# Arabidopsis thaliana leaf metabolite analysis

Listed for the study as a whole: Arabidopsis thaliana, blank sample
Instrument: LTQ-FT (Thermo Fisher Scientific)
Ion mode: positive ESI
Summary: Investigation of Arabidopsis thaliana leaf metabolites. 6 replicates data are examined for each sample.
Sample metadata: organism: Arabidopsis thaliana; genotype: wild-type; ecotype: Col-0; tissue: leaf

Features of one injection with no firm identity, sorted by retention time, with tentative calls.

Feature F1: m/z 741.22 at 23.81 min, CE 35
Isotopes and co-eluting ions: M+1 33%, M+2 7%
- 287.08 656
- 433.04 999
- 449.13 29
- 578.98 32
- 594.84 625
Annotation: Best ion formula, uncertain: C33H41O19+. A better scan would help confirm this. Confidence 0.72.

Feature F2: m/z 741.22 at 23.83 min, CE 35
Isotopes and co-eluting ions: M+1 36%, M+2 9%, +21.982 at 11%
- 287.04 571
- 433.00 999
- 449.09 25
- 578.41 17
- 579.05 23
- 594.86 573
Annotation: Best ion formula, uncertain: C33H41O19+.

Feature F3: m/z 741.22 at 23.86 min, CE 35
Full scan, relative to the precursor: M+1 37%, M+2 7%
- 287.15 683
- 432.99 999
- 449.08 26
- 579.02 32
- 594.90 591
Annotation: Best ion formula, uncertain: C33H41O19+. A better scan would help confirm this.

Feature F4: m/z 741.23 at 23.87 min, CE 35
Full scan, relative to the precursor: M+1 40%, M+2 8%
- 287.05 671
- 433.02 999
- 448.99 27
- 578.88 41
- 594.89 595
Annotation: Best ion formula, uncertain: C33H41O19+. A better scan would help confirm this.

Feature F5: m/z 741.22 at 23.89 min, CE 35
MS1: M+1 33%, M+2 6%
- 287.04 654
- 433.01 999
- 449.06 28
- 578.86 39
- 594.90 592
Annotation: Best ion formula, uncertain: C33H41O19+. A better scan would help confirm this.

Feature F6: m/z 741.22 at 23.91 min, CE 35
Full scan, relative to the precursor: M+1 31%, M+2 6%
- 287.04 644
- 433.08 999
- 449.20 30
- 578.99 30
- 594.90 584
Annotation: Best ion formula, uncertain: C33H41O19+. A better scan would help confirm this.

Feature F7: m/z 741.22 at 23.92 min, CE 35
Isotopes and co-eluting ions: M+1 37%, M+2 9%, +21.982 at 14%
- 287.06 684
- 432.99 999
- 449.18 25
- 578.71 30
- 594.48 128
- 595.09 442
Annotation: Best ion formula, uncertain: C33H41O19+.

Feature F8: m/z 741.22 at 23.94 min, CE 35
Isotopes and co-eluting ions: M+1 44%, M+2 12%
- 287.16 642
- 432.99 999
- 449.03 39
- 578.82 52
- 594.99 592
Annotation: Best ion formula, uncertain: C33H41O19+. A better scan would help confirm this.

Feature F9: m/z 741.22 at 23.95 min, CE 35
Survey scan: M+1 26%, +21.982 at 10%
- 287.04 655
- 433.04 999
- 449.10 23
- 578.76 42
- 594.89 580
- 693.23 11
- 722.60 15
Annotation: Best ion formula, uncertain: C33H41O19+. A better scan would help confirm this.

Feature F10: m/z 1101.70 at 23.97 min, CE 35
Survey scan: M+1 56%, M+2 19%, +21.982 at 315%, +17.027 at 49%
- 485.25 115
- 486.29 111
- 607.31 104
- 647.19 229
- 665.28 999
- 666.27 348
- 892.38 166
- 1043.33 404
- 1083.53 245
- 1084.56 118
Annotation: [M+H]+ of C60H92N8O11; a weak lead is Aureobasidin A, CCC(C)C1NC(=O)C2CCCN2C(=O)C(Cc2ccccc2)N(C)C(=O)C(Cc2ccccc2)NC(=O)C(C(C)C)N(C)C(=O)C(C(C)CC)OC(=O)C(C(C)(C)O)N(C)C(=O)C(CC(C)C)NC(=O)C(C(C)C)N(C)C1=O or something close to it. A better scan would help confirm this. Confidence 0.52.
Chance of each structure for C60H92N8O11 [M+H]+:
- 0.52 Aureobasidin A, CCC(C)C1NC(=O)C2CCCN2C(=O)C(Cc2ccccc2)N(C)C(=O)C(Cc2ccccc2)NC(=O)C(C(C)C)N(C)C(=O)C(C(C)CC)OC(=O)C(C(C)(C)O)N(C)C(=O)C(CC(C)C)NC(=O)C(C(C)C)N(C)C1=O
- 0.05 CCC(C)C1OC(=O)C(C(C)(C)O)N(C)C(=O)C(CC(C)C)NC(=O)C(C(C)C)N(C)C(=O)C(CC(C)C)NC(=O)C2CCCN2C(=O)C(Cc2ccccc2)N(C)C(=O)C(Cc2ccccc2)NC(=O)C(C(C)C)N(C)C1=O
- 0.43 none of these

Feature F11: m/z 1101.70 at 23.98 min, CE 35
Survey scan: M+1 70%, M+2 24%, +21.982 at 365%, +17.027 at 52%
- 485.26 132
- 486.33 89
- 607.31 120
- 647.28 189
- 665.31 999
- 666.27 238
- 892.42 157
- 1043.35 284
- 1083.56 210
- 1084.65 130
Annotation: [M+H]+ of C60H92N8O11; a weak lead is Aureobasidin A, CCC(C)C1NC(=O)C2CCCN2C(=O)C(Cc2ccccc2)N(C)C(=O)C(Cc2ccccc2)NC(=O)C(C(C)C)N(C)C(=O)C(C(C)CC)OC(=O)C(C(C)(C)O)N(C)C(=O)C(CC(C)C)NC(=O)C(C(C)C)N(C)C1=O or something close to it. A better scan would help confirm this. Confidence 0.52.
Chance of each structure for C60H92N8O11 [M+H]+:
- 0.52 Aureobasidin A, CCC(C)C1NC(=O)C2CCCN2C(=O)C(Cc2ccccc2)N(C)C(=O)C(Cc2ccccc2)NC(=O)C(C(C)C)N(C)C(=O)C(C(C)CC)OC(=O)C(C(C)(C)O)N(C)C(=O)C(CC(C)C)NC(=O)C(C(C)C)N(C)C1=O
- 0.05 CCC(C)C1OC(=O)C(C(C)(C)O)N(C)C(=O)C(CC(C)C)NC(=O)C(C(C)C)N(C)C(=O)C(CC(C)C)NC(=O)C2CCCN2C(=O)C(Cc2ccccc2)N(C)C(=O)C(Cc2ccccc2)NC(=O)C(C(C)C)N(C)C1=O
- 0.43 none of these

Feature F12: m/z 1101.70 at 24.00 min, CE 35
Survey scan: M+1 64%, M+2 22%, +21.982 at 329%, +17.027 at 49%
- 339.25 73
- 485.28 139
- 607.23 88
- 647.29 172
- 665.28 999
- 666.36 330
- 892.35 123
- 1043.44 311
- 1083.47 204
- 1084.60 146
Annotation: [M+H]+ of C60H92N8O11; a weak lead is Aureobasidin A, CCC(C)C1NC(=O)C2CCCN2C(=O)C(Cc2ccccc2)N(C)C(=O)C(Cc2ccccc2)NC(=O)C(C(C)C)N(C)C(=O)C(C(C)CC)OC(=O)C(C(C)(C)O)N(C)C(=O)C(CC(C)C)NC(=O)C(C(C)C)N(C)C1=O or something close to it. A better scan would help confirm this. Confidence 0.52.
Chance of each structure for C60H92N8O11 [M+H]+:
- 0.52 Aureobasidin A, CCC(C)C1NC(=O)C2CCCN2C(=O)C(Cc2ccccc2)N(C)C(=O)C(Cc2ccccc2)NC(=O)C(C(C)C)N(C)C(=O)C(C(C)CC)OC(=O)C(C(C)(C)O)N(C)C(=O)C(CC(C)C)NC(=O)C(C(C)C)N(C)C1=O
- 0.48 none of these

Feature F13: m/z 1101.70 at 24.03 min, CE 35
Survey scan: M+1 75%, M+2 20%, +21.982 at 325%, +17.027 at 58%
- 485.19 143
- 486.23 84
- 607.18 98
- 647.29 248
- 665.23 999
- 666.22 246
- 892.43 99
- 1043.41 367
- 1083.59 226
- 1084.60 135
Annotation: [M+H]+ of C60H92N8O11; a weak lead is Aureobasidin A, CCC(C)C1NC(=O)C2CCCN2C(=O)C(Cc2ccccc2)N(C)C(=O)C(Cc2ccccc2)NC(=O)C(C(C)C)N(C)C(=O)C(C(C)CC)OC(=O)C(C(C)(C)O)N(C)C(=O)C(CC(C)C)NC(=O)C(C(C)C)N(C)C1=O or something close to it. A better scan would help confirm this. Confidence 0.52.
Chance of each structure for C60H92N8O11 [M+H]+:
- 0.52 Aureobasidin A, CCC(C)C1NC(=O)C2CCCN2C(=O)C(Cc2ccccc2)N(C)C(=O)C(Cc2ccccc2)NC(=O)C(C(C)C)N(C)C(=O)C(C(C)CC)OC(=O)C(C(C)(C)O)N(C)C(=O)C(CC(C)C)NC(=O)C(C(C)C)N(C)C1=O
- 0.48 none of these

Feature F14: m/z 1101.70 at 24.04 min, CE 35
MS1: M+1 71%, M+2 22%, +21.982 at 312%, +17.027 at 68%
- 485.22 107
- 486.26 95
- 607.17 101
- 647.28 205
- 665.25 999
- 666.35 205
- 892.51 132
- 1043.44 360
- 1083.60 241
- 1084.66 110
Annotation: [M+H]+ of C60H92N8O11; a weak lead is Aureobasidin A, CCC(C)C1NC(=O)C2CCCN2C(=O)C(Cc2ccccc2)N(C)C(=O)C(Cc2ccccc2)NC(=O)C(C(C)C)N(C)C(=O)C(C(C)CC)OC(=O)C(C(C)(C)O)N(C)C(=O)C(CC(C)C)NC(=O)C(C(C)C)N(C)C1=O or something close to it. A better scan would help confirm this. Confidence 0.52.
Chance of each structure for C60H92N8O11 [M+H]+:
- 0.52 Aureobasidin A, CCC(C)C1NC(=O)C2CCCN2C(=O)C(Cc2ccccc2)N(C)C(=O)C(Cc2ccccc2)NC(=O)C(C(C)C)N(C)C(=O)C(C(C)CC)OC(=O)C(C(C)(C)O)N(C)C(=O)C(CC(C)C)NC(=O)C(C(C)C)N(C)C1=O
- 0.48 none of these

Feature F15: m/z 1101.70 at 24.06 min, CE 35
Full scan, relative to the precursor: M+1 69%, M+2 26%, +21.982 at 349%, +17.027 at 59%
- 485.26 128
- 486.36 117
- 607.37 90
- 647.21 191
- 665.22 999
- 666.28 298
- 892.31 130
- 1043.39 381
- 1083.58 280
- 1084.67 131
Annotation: [M+H]+ of C60H92N8O11; a weak lead is Aureobasidin A, CCC(C)C1NC(=O)C2CCCN2C(=O)C(Cc2ccccc2)N(C)C(=O)C(Cc2ccccc2)NC(=O)C(C(C)C)N(C)C(=O)C(C(C)CC)OC(=O)C(C(C)(C)O)N(C)C(=O)C(CC(C)C)NC(=O)C(C(C)C)N(C)C1=O or something close to it. A better scan would help confirm this. Confidence 0.52.
Chance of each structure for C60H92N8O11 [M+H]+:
- 0.52 Aureobasidin A, CCC(C)C1NC(=O)C2CCCN2C(=O)C(Cc2ccccc2)N(C)C(=O)C(Cc2ccccc2)NC(=O)C(C(C)C)N(C)C(=O)C(C(C)CC)OC(=O)C(C(C)(C)O)N(C)C(=O)C(CC(C)C)NC(=O)C(C(C)C)N(C)C1=O
- 0.48 none of these

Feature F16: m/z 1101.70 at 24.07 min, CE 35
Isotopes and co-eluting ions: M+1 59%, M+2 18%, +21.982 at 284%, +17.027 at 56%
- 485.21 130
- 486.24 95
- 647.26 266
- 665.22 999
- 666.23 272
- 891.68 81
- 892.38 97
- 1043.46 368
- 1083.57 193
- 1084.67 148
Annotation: [M+H]+ of C60H92N8O11; a weak lead is Aureobasidin A, CCC(C)C1NC(=O)C2CCCN2C(=O)C(Cc2ccccc2)N(C)C(=O)C(Cc2ccccc2)NC(=O)C(C(C)C)N(C)C(=O)C(C(C)CC)OC(=O)C(C(C)(C)O)N(C)C(=O)C(CC(C)C)NC(=O)C(C(C)C)N(C)C1=O or something close to it. A better scan would help confirm this. Confidence 0.52.
Chance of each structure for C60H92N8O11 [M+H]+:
- 0.52 Aureobasidin A, CCC(C)C1NC(=O)C2CCCN2C(=O)C(Cc2ccccc2)N(C)C(=O)C(Cc2ccccc2)NC(=O)C(C(C)C)N(C)C(=O)C(C(C)CC)OC(=O)C(C(C)(C)O)N(C)C(=O)C(CC(C)C)NC(=O)C(C(C)C)N(C)C1=O
- 0.48 none of these

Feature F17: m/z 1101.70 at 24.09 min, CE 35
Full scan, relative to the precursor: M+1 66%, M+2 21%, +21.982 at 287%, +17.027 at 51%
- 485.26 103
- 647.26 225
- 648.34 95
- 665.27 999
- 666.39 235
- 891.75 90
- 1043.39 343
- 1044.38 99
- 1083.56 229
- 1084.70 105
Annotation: [M+H]+ of C60H92N8O11; a weak lead is Aureobasidin A, CCC(C)C1NC(=O)C2CCCN2C(=O)C(Cc2ccccc2)N(C)C(=O)C(Cc2ccccc2)NC(=O)C(C(C)C)N(C)C(=O)C(C(C)CC)OC(=O)C(C(C)(C)O)N(C)C(=O)C(CC(C)C)NC(=O)C(C(C)C)N(C)C1=O or something close to it. A better scan would help confirm this. Confidence 0.52.
Chance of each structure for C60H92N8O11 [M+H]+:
- 0.52 Aureobasidin A, CCC(C)C1NC(=O)C2CCCN2C(=O)C(Cc2ccccc2)N(C)C(=O)C(Cc2ccccc2)NC(=O)C(C(C)C)N(C)C(=O)C(C(C)CC)OC(=O)C(C(C)(C)O)N(C)C(=O)C(CC(C)C)NC(=O)C(C(C)C)N(C)C1=O
- 0.48 none of these

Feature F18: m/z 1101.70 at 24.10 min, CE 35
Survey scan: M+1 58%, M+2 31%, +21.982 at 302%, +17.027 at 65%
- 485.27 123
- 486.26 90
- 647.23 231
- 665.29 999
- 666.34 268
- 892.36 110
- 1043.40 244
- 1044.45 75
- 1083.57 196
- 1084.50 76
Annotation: [M+H]+ of C60H92N8O11; a weak lead is Aureobasidin A, CCC(C)C1NC(=O)C2CCCN2C(=O)C(Cc2ccccc2)N(C)C(=O)C(Cc2ccccc2)NC(=O)C(C(C)C)N(C)C(=O)C(C(C)CC)OC(=O)C(C(C)(C)O)N(C)C(=O)C(CC(C)C)NC(=O)C(C(C)C)N(C)C1=O or something close to it. A better scan would help confirm this. Confidence 0.52.
Chance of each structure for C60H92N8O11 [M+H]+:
- 0.52 Aureobasidin A, CCC(C)C1NC(=O)C2CCCN2C(=O)C(Cc2ccccc2)N(C)C(=O)C(Cc2ccccc2)NC(=O)C(C(C)C)N(C)C(=O)C(C(C)CC)OC(=O)C(C(C)(C)O)N(C)C(=O)C(CC(C)C)NC(=O)C(C(C)C)N(C)C1=O
- 0.06 CCC(C)C1OC(=O)C(C(C)(C)O)N(C)C(=O)C(CC(C)C)NC(=O)C(C(C)C)N(C)C(=O)C(CC(C)C)NC(=O)C2CCCN2C(=O)C(Cc2ccccc2)N(C)C(=O)C(Cc2ccccc2)NC(=O)C(C(C)C)N(C)C1=O
- 0.42 none of these

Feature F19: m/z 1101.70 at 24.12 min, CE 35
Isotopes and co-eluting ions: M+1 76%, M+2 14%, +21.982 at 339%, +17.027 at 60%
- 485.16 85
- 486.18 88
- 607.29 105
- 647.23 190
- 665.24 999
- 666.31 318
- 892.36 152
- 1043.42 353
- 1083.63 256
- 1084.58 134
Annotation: [M+H]+ of C60H92N8O11; a weak lead is Aureobasidin A, CCC(C)C1NC(=O)C2CCCN2C(=O)C(Cc2ccccc2)N(C)C(=O)C(Cc2ccccc2)NC(=O)C(C(C)C)N(C)C(=O)C(C(C)CC)OC(=O)C(C(C)(C)O)N(C)C(=O)C(CC(C)C)NC(=O)C(C(C)C)N(C)C1=O or something close to it. A better scan would help confirm this. Confidence 0.52.
Chance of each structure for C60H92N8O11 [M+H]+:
- 0.52 Aureobasidin A, CCC(C)C1NC(=O)C2CCCN2C(=O)C(Cc2ccccc2)N(C)C(=O)C(Cc2ccccc2)NC(=O)C(C(C)C)N(C)C(=O)C(C(C)CC)OC(=O)C(C(C)(C)O)N(C)C(=O)C(CC(C)C)NC(=O)C(C(C)C)N(C)C1=O
- 0.05 CCC(C)C1OC(=O)C(C(C)(C)O)N(C)C(=O)C(CC(C)C)NC(=O)C(C(C)C)N(C)C(=O)C(CC(C)C)NC(=O)C2CCCN2C(=O)C(Cc2ccccc2)N(C)C(=O)C(Cc2ccccc2)NC(=O)C(C(C)C)N(C)C1=O
- 0.43 none of these

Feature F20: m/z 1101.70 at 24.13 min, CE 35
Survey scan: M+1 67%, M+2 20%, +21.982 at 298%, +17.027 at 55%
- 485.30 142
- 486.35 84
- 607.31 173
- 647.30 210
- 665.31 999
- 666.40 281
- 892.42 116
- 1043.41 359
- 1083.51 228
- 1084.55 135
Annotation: [M+H]+ of C60H92N8O11; a weak lead is Aureobasidin A, CCC(C)C1NC(=O)C2CCCN2C(=O)C(Cc2ccccc2)N(C)C(=O)C(Cc2ccccc2)NC(=O)C(C(C)C)N(C)C(=O)C(C(C)CC)OC(=O)C(C(C)(C)O)N(C)C(=O)C(CC(C)C)NC(=O)C(C(C)C)N(C)C1=O or something close to it. Confidence 0.56.
Chance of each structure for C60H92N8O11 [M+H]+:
- 0.56 Aureobasidin A, CCC(C)C1NC(=O)C2CCCN2C(=O)C(Cc2ccccc2)N(C)C(=O)C(Cc2ccccc2)NC(=O)C(C(C)C)N(C)C(=O)C(C(C)CC)OC(=O)C(C(C)(C)O)N(C)C(=O)C(CC(C)C)NC(=O)C(C(C)C)N(C)C1=O
- 0.44 none of these

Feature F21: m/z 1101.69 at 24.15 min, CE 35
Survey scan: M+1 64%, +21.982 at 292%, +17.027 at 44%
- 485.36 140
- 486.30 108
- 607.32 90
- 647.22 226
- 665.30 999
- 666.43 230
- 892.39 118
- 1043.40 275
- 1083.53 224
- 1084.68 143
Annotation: [M+H]+ of C60H92N8O11; a weak lead is Aureobasidin A, CCC(C)C1NC(=O)C2CCCN2C(=O)C(Cc2ccccc2)N(C)C(=O)C(Cc2ccccc2)NC(=O)C(C(C)C)N(C)C(=O)C(C(C)CC)OC(=O)C(C(C)(C)O)N(C)C(=O)C(CC(C)C)NC(=O)C(C(C)C)N(C)C1=O or something close to it. A better scan would help confirm this. Confidence 0.52.
Chance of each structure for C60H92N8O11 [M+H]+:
- 0.52 Aureobasidin A, CCC(C)C1NC(=O)C2CCCN2C(=O)C(Cc2ccccc2)N(C)C(=O)C(Cc2ccccc2)NC(=O)C(C(C)C)N(C)C(=O)C(C(C)CC)OC(=O)C(C(C)(C)O)N(C)C(=O)C(CC(C)C)NC(=O)C(C(C)C)N(C)C1=O
- 0.03 CCC(C)C1OC(=O)C(C(C)(C)O)N(C)C(=O)C(CC(C)C)NC(=O)C(C(C)C)N(C)C(=O)C(CC(C)C)NC(=O)C2CCCN2C(=O)C(Cc2ccccc2)N(C)C(=O)C(Cc2ccccc2)NC(=O)C(C(C)C)N(C)C1=O
- 0.45 none of these

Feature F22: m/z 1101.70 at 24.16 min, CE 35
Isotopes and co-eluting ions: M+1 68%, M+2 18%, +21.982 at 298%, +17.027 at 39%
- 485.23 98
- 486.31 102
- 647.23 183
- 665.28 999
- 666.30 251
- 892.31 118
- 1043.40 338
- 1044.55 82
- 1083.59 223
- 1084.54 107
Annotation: [M+H]+ of C60H92N8O11; a weak lead is Aureobasidin A, CCC(C)C1NC(=O)C2CCCN2C(=O)C(Cc2ccccc2)N(C)C(=O)C(Cc2ccccc2)NC(=O)C(C(C)C)N(C)C(=O)C(C(C)CC)OC(=O)C(C(C)(C)O)N(C)C(=O)C(CC(C)C)NC(=O)C(C(C)C)N(C)C1=O or something close to it. A better scan would help confirm this. Confidence 0.52.
Chance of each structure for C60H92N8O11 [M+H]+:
- 0.52 Aureobasidin A, CCC(C)C1NC(=O)C2CCCN2C(=O)C(Cc2ccccc2)N(C)C(=O)C(Cc2ccccc2)NC(=O)C(C(C)C)N(C)C(=O)C(C(C)CC)OC(=O)C(C(C)(C)O)N(C)C(=O)C(CC(C)C)NC(=O)C(C(C)C)N(C)C1=O
- 0.06 CCC(C)C1OC(=O)C(C(C)(C)O)N(C)C(=O)C(CC(C)C)NC(=O)C(C(C)C)N(C)C(=O)C(CC(C)C)NC(=O)C2CCCN2C(=O)C(Cc2ccccc2)N(C)C(=O)C(Cc2ccccc2)NC(=O)C(C(C)C)N(C)C1=O
- 0.42 none of these

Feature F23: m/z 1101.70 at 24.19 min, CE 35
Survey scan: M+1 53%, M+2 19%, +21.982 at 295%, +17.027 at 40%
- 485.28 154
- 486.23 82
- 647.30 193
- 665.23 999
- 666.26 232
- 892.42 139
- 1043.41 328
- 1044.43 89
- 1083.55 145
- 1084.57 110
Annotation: [M+H]+ of C60H92N8O11; a weak lead is Aureobasidin A, CCC(C)C1NC(=O)C2CCCN2C(=O)C(Cc2ccccc2)N(C)C(=O)C(Cc2ccccc2)NC(=O)C(C(C)C)N(C)C(=O)C(C(C)CC)OC(=O)C(C(C)(C)O)N(C)C(=O)C(CC(C)C)NC(=O)C(C(C)C)N(C)C1=O or something close to it. Confidence 0.56.
Chance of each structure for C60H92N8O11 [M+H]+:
- 0.56 Aureobasidin A, CCC(C)C1NC(=O)C2CCCN2C(=O)C(Cc2ccccc2)N(C)C(=O)C(Cc2ccccc2)NC(=O)C(C(C)C)N(C)C(=O)C(C(C)CC)OC(=O)C(C(C)(C)O)N(C)C(=O)C(CC(C)C)NC(=O)C(C(C)C)N(C)C1=O
- 0.44 none of these

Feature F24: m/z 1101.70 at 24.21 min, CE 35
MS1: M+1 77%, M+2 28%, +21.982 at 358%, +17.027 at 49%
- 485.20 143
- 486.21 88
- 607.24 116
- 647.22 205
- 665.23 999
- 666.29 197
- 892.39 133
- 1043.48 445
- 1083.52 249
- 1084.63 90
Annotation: [M+H]+ of C60H92N8O11; a weak lead is Aureobasidin A, CCC(C)C1NC(=O)C2CCCN2C(=O)C(Cc2ccccc2)N(C)C(=O)C(Cc2ccccc2)NC(=O)C(C(C)C)N(C)C(=O)C(C(C)CC)OC(=O)C(C(C)(C)O)N(C)C(=O)C(CC(C)C)NC(=O)C(C(C)C)N(C)C1=O or something close to it. A better scan would help confirm this. Confidence 0.52.
Chance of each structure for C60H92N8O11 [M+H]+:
- 0.52 Aureobasidin A, CCC(C)C1NC(=O)C2CCCN2C(=O)C(Cc2ccccc2)N(C)C(=O)C(Cc2ccccc2)NC(=O)C(C(C)C)N(C)C(=O)C(C(C)CC)OC(=O)C(C(C)(C)O)N(C)C(=O)C(CC(C)C)NC(=O)C(C(C)C)N(C)C1=O
- 0.48 none of these

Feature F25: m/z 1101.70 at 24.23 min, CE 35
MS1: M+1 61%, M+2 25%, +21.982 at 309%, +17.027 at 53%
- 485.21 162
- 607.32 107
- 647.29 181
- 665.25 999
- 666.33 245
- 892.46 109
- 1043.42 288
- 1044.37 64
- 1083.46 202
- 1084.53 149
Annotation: [M+H]+ of C60H92N8O11; a weak lead is Aureobasidin A, CCC(C)C1NC(=O)C2CCCN2C(=O)C(Cc2ccccc2)N(C)C(=O)C(Cc2ccccc2)NC(=O)C(C(C)C)N(C)C(=O)C(C(C)CC)OC(=O)C(C(C)(C)O)N(C)C(=O)C(CC(C)C)NC(=O)C(C(C)C)N(C)C1=O or something close to it. Confidence 0.52.
Chance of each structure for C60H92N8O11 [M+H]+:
- 0.32 Aureobasidin A, CCC(C)C1NC(=O)C2CCCN2C(=O)C(Cc2ccccc2)N(C)C(=O)C(Cc2ccccc2)NC(=O)C(C(C)C)N(C)C(=O)C(C(C)CC)OC(=O)C(C(C)(C)O)N(C)C(=O)C(CC(C)C)NC(=O)C(C(C)C)N(C)C1=O
- 0.03 CCC(C)C1OC(=O)C(C(C)(C)O)N(C)C(=O)C(CC(C)C)NC(=O)C(C(C)C)N(C)C(=O)C(CC(C)C)NC(=O)C2CCCN2C(=O)C(Cc2ccccc2)N(C)C(=O)C(Cc2ccccc2)NC(=O)C(C(C)C)N(C)C1=O
- 0.65 none of these

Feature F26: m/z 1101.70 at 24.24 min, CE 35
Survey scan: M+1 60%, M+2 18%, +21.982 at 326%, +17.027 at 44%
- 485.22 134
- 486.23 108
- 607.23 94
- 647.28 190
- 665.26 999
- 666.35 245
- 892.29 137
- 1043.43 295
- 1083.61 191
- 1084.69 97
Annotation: [M+H]+ of C60H92N8O11; a weak lead is Aureobasidin A, CCC(C)C1NC(=O)C2CCCN2C(=O)C(Cc2ccccc2)N(C)C(=O)C(Cc2ccccc2)NC(=O)C(C(C)C)N(C)C(=O)C(C(C)CC)OC(=O)C(C(C)(C)O)N(C)C(=O)C(CC(C)C)NC(=O)C(C(C)C)N(C)C1=O or something close to it. A better scan would help confirm this. Confidence 0.52.
Chance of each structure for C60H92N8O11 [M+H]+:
- 0.52 Aureobasidin A, CCC(C)C1NC(=O)C2CCCN2C(=O)C(Cc2ccccc2)N(C)C(=O)C(Cc2ccccc2)NC(=O)C(C(C)C)N(C)C(=O)C(C(C)CC)OC(=O)C(C(C)(C)O)N(C)C(=O)C(CC(C)C)NC(=O)C(C(C)C)N(C)C1=O
- 0.05 CCC(C)C1OC(=O)C(C(C)(C)O)N(C)C(=O)C(CC(C)C)NC(=O)C(C(C)C)N(C)C(=O)C(CC(C)C)NC(=O)C2CCCN2C(=O)C(Cc2ccccc2)N(C)C(=O)C(Cc2ccccc2)NC(=O)C(C(C)C)N(C)C1=O
- 0.43 none of these

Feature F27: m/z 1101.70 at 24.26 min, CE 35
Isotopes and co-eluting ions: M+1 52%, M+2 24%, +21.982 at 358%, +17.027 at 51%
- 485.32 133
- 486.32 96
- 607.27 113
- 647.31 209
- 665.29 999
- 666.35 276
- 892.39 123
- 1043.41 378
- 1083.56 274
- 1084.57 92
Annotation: [M+H]+ of C60H92N8O11; a weak lead is Aureobasidin A, CCC(C)C1NC(=O)C2CCCN2C(=O)C(Cc2ccccc2)N(C)C(=O)C(Cc2ccccc2)NC(=O)C(C(C)C)N(C)C(=O)C(C(C)CC)OC(=O)C(C(C)(C)O)N(C)C(=O)C(CC(C)C)NC(=O)C(C(C)C)N(C)C1=O or something close to it. A better scan would help confirm this. Confidence 0.52.
Chance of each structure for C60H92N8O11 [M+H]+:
- 0.52 Aureobasidin A, CCC(C)C1NC(=O)C2CCCN2C(=O)C(Cc2ccccc2)N(C)C(=O)C(Cc2ccccc2)NC(=O)C(C(C)C)N(C)C(=O)C(C(C)CC)OC(=O)C(C(C)(C)O)N(C)C(=O)C(CC(C)C)NC(=O)C(C(C)C)N(C)C1=O
- 0.03 CCC(C)C1OC(=O)C(C(C)(C)O)N(C)C(=O)C(CC(C)C)NC(=O)C(C(C)C)N(C)C(=O)C(CC(C)C)NC(=O)C2CCCN2C(=O)C(Cc2ccccc2)N(C)C(=O)C(Cc2ccccc2)NC(=O)C(C(C)C)N(C)C1=O
- 0.45 none of these

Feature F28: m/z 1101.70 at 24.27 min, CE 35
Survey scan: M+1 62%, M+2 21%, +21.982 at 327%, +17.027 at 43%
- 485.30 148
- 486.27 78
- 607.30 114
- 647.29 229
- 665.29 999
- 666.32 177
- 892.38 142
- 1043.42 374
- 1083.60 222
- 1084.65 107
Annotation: [M+H]+ of C60H92N8O11; a weak lead is Aureobasidin A, CCC(C)C1NC(=O)C2CCCN2C(=O)C(Cc2ccccc2)N(C)C(=O)C(Cc2ccccc2)NC(=O)C(C(C)C)N(C)C(=O)C(C(C)CC)OC(=O)C(C(C)(C)O)N(C)C(=O)C(CC(C)C)NC(=O)C(C(C)C)N(C)C1=O or something close to it. Confidence 0.62.
Chance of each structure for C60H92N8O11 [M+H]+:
- 0.62 Aureobasidin A, CCC(C)C1NC(=O)C2CCCN2C(=O)C(Cc2ccccc2)N(C)C(=O)C(Cc2ccccc2)NC(=O)C(C(C)C)N(C)C(=O)C(C(C)CC)OC(=O)C(C(C)(C)O)N(C)C(=O)C(CC(C)C)NC(=O)C(C(C)C)N(C)C1=O
- 0.38 none of these

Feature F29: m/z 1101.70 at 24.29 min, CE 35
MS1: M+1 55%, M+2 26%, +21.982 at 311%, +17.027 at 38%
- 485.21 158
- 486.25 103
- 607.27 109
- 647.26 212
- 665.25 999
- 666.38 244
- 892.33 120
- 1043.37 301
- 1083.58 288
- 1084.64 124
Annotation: [M+H]+ of C60H92N8O11; a weak lead is Aureobasidin A, CCC(C)C1NC(=O)C2CCCN2C(=O)C(Cc2ccccc2)N(C)C(=O)C(Cc2ccccc2)NC(=O)C(C(C)C)N(C)C(=O)C(C(C)CC)OC(=O)C(C(C)(C)O)N(C)C(=O)C(CC(C)C)NC(=O)C(C(C)C)N(C)C1=O or something close to it. A better scan would help confirm this. Confidence 0.52.
Chance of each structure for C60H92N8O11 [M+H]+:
- 0.52 Aureobasidin A, CCC(C)C1NC(=O)C2CCCN2C(=O)C(Cc2ccccc2)N(C)C(=O)C(Cc2ccccc2)NC(=O)C(C(C)C)N(C)C(=O)C(C(C)CC)OC(=O)C(C(C)(C)O)N(C)C(=O)C(CC(C)C)NC(=O)C(C(C)C)N(C)C1=O
- 0.05 CCC(C)C1OC(=O)C(C(C)(C)O)N(C)C(=O)C(CC(C)C)NC(=O)C(C(C)C)N(C)C(=O)C(CC(C)C)NC(=O)C2CCCN2C(=O)C(Cc2ccccc2)N(C)C(=O)C(Cc2ccccc2)NC(=O)C(C(C)C)N(C)C1=O
- 0.43 none of these

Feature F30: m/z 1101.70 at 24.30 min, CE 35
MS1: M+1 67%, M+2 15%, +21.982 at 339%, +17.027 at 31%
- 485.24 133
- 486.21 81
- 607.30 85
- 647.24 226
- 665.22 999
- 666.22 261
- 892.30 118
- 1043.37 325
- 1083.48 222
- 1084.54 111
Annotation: [M+H]+ of C60H92N8O11; a weak lead is Aureobasidin A, CCC(C)C1NC(=O)C2CCCN2C(=O)C(Cc2ccccc2)N(C)C(=O)C(Cc2ccccc2)NC(=O)C(C(C)C)N(C)C(=O)C(C(C)CC)OC(=O)C(C(C)(C)O)N(C)C(=O)C(CC(C)C)NC(=O)C(C(C)C)N(C)C1=O or something close to it. A better scan would help confirm this. Confidence 0.52.
Chance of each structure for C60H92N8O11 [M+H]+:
- 0.52 Aureobasidin A, CCC(C)C1NC(=O)C2CCCN2C(=O)C(Cc2ccccc2)N(C)C(=O)C(Cc2ccccc2)NC(=O)C(C(C)C)N(C)C(=O)C(C(C)CC)OC(=O)C(C(C)(C)O)N(C)C(=O)C(CC(C)C)NC(=O)C(C(C)C)N(C)C1=O
- 0.04 CCC(C)C1OC(=O)C(C(C)(C)O)N(C)C(=O)C(CC(C)C)NC(=O)C(C(C)C)N(C)C(=O)C(CC(C)C)NC(=O)C2CCCN2C(=O)C(Cc2ccccc2)N(C)C(=O)C(Cc2ccccc2)NC(=O)C(C(C)C)N(C)C1=O
- 0.44 none of these

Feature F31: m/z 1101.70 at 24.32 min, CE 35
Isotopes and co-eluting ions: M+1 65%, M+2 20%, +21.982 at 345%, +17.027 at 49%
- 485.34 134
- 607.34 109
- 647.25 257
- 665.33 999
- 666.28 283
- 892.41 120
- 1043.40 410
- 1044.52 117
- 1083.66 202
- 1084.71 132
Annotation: [M+H]+ of C60H92N8O11; a weak lead is Aureobasidin A, CCC(C)C1NC(=O)C2CCCN2C(=O)C(Cc2ccccc2)N(C)C(=O)C(Cc2ccccc2)NC(=O)C(C(C)C)N(C)C(=O)C(C(C)CC)OC(=O)C(C(C)(C)O)N(C)C(=O)C(CC(C)C)NC(=O)C(C(C)C)N(C)C1=O or something close to it. A better scan would help confirm this. Confidence 0.52.
Chance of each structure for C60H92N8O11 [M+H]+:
- 0.52 Aureobasidin A, CCC(C)C1NC(=O)C2CCCN2C(=O)C(Cc2ccccc2)N(C)C(=O)C(Cc2ccccc2)NC(=O)C(C(C)C)N(C)C(=O)C(C(C)CC)OC(=O)C(C(C)(C)O)N(C)C(=O)C(CC(C)C)NC(=O)C(C(C)C)N(C)C1=O
- 0.05 CCC(C)C1OC(=O)C(C(C)(C)O)N(C)C(=O)C(CC(C)C)NC(=O)C(C(C)C)N(C)C(=O)C(CC(C)C)NC(=O)C2CCCN2C(=O)C(Cc2ccccc2)N(C)C(=O)C(Cc2ccccc2)NC(=O)C(C(C)C)N(C)C1=O
- 0.43 none of these

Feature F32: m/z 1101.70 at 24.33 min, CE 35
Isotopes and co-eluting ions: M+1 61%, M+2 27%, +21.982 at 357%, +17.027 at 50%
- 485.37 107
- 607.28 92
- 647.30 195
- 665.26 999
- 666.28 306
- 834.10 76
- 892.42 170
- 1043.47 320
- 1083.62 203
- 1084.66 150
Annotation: [M+H]+ of C60H92N8O11; a weak lead is Aureobasidin A, CCC(C)C1NC(=O)C2CCCN2C(=O)C(Cc2ccccc2)N(C)C(=O)C(Cc2ccccc2)NC(=O)C(C(C)C)N(C)C(=O)C(C(C)CC)OC(=O)C(C(C)(C)O)N(C)C(=O)C(CC(C)C)NC(=O)C(C(C)C)N(C)C1=O or something close to it. A better scan would help confirm this. Confidence 0.52.
Chance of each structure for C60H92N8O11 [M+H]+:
- 0.52 Aureobasidin A, CCC(C)C1NC(=O)C2CCCN2C(=O)C(Cc2ccccc2)N(C)C(=O)C(Cc2ccccc2)NC(=O)C(C(C)C)N(C)C(=O)C(C(C)CC)OC(=O)C(C(C)(C)O)N(C)C(=O)C(CC(C)C)NC(=O)C(C(C)C)N(C)C1=O
- 0.04 CCC(C)C1OC(=O)C(C(C)(C)O)N(C)C(=O)C(CC(C)C)NC(=O)C(C(C)C)N(C)C(=O)C(CC(C)C)NC(=O)C2CCCN2C(=O)C(Cc2ccccc2)N(C)C(=O)C(Cc2ccccc2)NC(=O)C(C(C)C)N(C)C1=O
- 0.44 none of these

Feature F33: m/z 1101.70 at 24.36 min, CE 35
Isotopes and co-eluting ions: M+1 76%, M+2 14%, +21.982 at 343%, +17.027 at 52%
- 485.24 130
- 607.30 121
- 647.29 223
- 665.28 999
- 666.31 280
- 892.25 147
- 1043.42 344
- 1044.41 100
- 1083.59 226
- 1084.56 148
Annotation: [M+H]+ of C60H92N8O11; a weak lead is Aureobasidin A, CCC(C)C1NC(=O)C2CCCN2C(=O)C(Cc2ccccc2)N(C)C(=O)C(Cc2ccccc2)NC(=O)C(C(C)C)N(C)C(=O)C(C(C)CC)OC(=O)C(C(C)(C)O)N(C)C(=O)C(CC(C)C)NC(=O)C(C(C)C)N(C)C1=O or something close to it. A better scan would help confirm this. Confidence 0.52.
Chance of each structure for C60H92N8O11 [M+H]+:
- 0.52 Aureobasidin A, CCC(C)C1NC(=O)C2CCCN2C(=O)C(Cc2ccccc2)N(C)C(=O)C(Cc2ccccc2)NC(=O)C(C(C)C)N(C)C(=O)C(C(C)CC)OC(=O)C(C(C)(C)O)N(C)C(=O)C(CC(C)C)NC(=O)C(C(C)C)N(C)C1=O
- 0.06 CCC(C)C1OC(=O)C(C(C)(C)O)N(C)C(=O)C(CC(C)C)NC(=O)C(C(C)C)N(C)C(=O)C(CC(C)C)NC(=O)C2CCCN2C(=O)C(Cc2ccccc2)N(C)C(=O)C(Cc2ccccc2)NC(=O)C(C(C)C)N(C)C1=O
- 0.42 none of these

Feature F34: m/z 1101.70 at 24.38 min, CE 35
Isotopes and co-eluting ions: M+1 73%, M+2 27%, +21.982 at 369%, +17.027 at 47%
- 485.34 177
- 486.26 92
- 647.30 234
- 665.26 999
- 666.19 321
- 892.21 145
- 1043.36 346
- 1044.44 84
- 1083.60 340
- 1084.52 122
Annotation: [M+H]+ of C60H92N8O11; a weak lead is Aureobasidin A, CCC(C)C1NC(=O)C2CCCN2C(=O)C(Cc2ccccc2)N(C)C(=O)C(Cc2ccccc2)NC(=O)C(C(C)C)N(C)C(=O)C(C(C)CC)OC(=O)C(C(C)(C)O)N(C)C(=O)C(CC(C)C)NC(=O)C(C(C)C)N(C)C1=O or something close to it. Confidence 0.57.
Chance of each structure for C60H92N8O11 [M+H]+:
- 0.57 Aureobasidin A, CCC(C)C1NC(=O)C2CCCN2C(=O)C(Cc2ccccc2)N(C)C(=O)C(Cc2ccccc2)NC(=O)C(C(C)C)N(C)C(=O)C(C(C)CC)OC(=O)C(C(C)(C)O)N(C)C(=O)C(CC(C)C)NC(=O)C(C(C)C)N(C)C1=O
- 0.43 none of these
